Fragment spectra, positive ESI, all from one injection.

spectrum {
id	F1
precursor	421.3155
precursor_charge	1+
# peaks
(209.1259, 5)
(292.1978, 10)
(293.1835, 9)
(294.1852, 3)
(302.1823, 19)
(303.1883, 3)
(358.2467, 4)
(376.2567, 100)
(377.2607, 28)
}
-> Losses from the precursor: C2H7N to 376.2567. Tentative formulas, best first: C23H41N4O3+, score 0.34. tR 7.2 min. Collision energy 31.

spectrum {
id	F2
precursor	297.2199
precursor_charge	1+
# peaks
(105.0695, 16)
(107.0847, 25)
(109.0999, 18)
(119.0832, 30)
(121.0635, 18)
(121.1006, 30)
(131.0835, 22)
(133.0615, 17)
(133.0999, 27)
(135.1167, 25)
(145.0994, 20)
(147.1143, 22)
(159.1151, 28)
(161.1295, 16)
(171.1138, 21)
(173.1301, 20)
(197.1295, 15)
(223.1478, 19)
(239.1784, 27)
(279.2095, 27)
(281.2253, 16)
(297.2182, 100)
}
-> The ion is C21H29O+. tR 7.2 min. Collision energy 21.

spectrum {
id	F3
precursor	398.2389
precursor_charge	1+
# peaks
(105.0676, 1)
(121.1008, 1) C9H13+
(129.0533, 2) C6H9O3+
(137.0748, 1)
(147.1155, 3) C11H15+
(151.1102, 2) C10H15O+
(157.0998, 1) C12H13+
(161.1316, 1) C12H17+
(166.0828, 1) C7H13NNaO2+
(175.1116, 2) C12H15O+
(185.1160, 2) C10H17O3+
(224.1635, 1) C13H22NO2+
(242.0770, 2) C12H13NNaO3+
(251.1769, 1) C19H23+
(253.1958, 1)
(255.2071, 2)
(257.0396, 2)
(269.1852, 2)
(271.1994, 3) C14H27N2O3+
(299.1982, 1) C20H27O2+ (CH6N3NaO lost)
(341.1969, 1)
(398.2375, 100)
}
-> Tentatively CC(C)(C)C(=O)Nc1cc(NC(=O)C(C)(C)C)cc(NC(=O)C(C)(C)C)c1 (C21H33N3O3, [M+Na]+). Class: Benzene and substituted derivatives. This ion alone may not settle the call. Estimated probability 0.61. tR 7.3 min. Collision energy 29.4.

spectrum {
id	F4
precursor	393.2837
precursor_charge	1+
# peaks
(100.0808, 2)
(105.0688, 4) C8H9+
(109.0651, 4)
(116.0516, 3)
(121.1009, 3)
(149.0954, 2)
(191.1158, 2)
(209.1271, 4)
(210.1291, 4)
(275.1727, 2)
(292.1993, 8) C16H26N3O2+
(293.1844, 10) C16H25N2O3+
(294.1877, 2)
(302.1826, 26)
(334.2034, 3)
(376.2564, 100) C21H34N3O3+ (NH3 lost)
(377.2595, 14)
}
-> C21H37N4O3+; most likely C21H33N3O3 as [M+NH4]+. No structure assigned. Class: Benzene and substituted derivatives. Estimated probability 0.87. tR 7.3 min. Collision energy 29.
Possible structures for C21H33N3O3 [M+NH4]+ (probability): CC(C)(C)C(=O)Nc1cc(NC(=O)C(C)(C)C)cc(NC(=O)C(C)(C)C)c1: 0.53; N-[3,5-bis(2-methylbutanoylamino)phenyl]-2-methylbutanamide, CCC(C)C(=O)Nc1cc(NC(=O)C(C)CC)cc(NC(=O)C(C)CC)c1: 0.05; other: 0.42

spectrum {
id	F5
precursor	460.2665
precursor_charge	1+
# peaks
(105.0678, 7)
(107.0840, 18) C8H11+
(109.0633, 5) C7H9O+
(111.0442, 8) C6H7O2+
(111.0810, 4)
(116.0514, 3)
(119.0839, 100) C9H11+
(120.0877, 10)
(133.0636, 6) C9H9O+
(135.0794, 34) C9H11O+
(136.0812, 5)
(137.0935, 4)
(151.0712, 4)
(151.1089, 2)
(159.1149, 3)
(163.1527, 3)
(177.0521, 5)
(297.1306, 3)
(312.2285, 3)
(345.1975, 5)
(399.1733, 4)
(400.1833, 7)
}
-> The ion is C26H38NO6+. This scan alone may not settle the call. Estimated probability 0.94. tR 7.3 min. Collision energy 34.

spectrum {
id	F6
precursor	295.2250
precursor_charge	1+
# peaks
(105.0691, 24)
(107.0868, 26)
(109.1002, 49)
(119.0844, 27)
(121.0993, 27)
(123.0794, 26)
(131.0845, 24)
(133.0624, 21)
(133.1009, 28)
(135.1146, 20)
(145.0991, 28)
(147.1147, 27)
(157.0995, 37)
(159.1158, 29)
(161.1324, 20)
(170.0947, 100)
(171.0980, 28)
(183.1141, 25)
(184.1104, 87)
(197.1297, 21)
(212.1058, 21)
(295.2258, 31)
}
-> Best ion formula, uncertain: C18H31O3+. This spectrum alone may not be enough to confirm it. tR 7.3 min. Collision energy 21.

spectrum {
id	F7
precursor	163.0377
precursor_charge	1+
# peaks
(105.0325, 41) C7H5O+ (C2H2O2 lost)
(106.0369, 3)
(106.0730, 1)
(117.0652, 2)
(118.0731, 1)
(119.0477, 2) C8H7O+ (CO2 lost)
(119.0819, 1)
(130.9791, 2)
(133.0275, 36) C8H5O2+ (CH2O lost)
(135.0433, 31) C8H7O2+ (CO lost)
(135.0798, 2)
(135.1170, 1)
(136.0452, 2)
(145.0633, 3)
(146.0951, 1)
(148.0903, 1)
(163.0372, 100) C9H7O3+ (precursor)
}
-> C9H7O3+; most likely C9H6O3 as [M+H]+. No structure assigned. Estimated probability 0.72. tR 7.3 min. Collision energy 11.
Possible structures for C9H6O3 [M+H]+ (probability): 4-Methylphthalic anhydride, Cc1ccc2c(c1)C(=O)OC2=O: 0.07; 1a,7b-dihydrooxireno[2,3-c]isochromen-3-one, O=C1OC2OC2c2ccccc21: 0.05; other: 0.88

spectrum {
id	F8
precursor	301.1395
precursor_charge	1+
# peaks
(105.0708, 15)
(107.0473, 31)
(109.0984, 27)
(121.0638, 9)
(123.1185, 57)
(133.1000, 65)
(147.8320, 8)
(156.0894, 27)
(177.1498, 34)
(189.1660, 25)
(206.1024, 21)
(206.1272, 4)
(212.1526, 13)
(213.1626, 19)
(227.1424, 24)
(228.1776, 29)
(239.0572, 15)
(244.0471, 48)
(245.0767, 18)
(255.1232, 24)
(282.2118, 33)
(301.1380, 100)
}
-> Best ion formula, uncertain: C16H22NaO4+. tR 7.3 min. Collision energy 22.

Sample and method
Source: Homo sapiens
MS platform: Agilent 6550 QTOF
Clinical group: unexplained infertility
Material: follicular fluid
Method: RPLC positive mode
Sample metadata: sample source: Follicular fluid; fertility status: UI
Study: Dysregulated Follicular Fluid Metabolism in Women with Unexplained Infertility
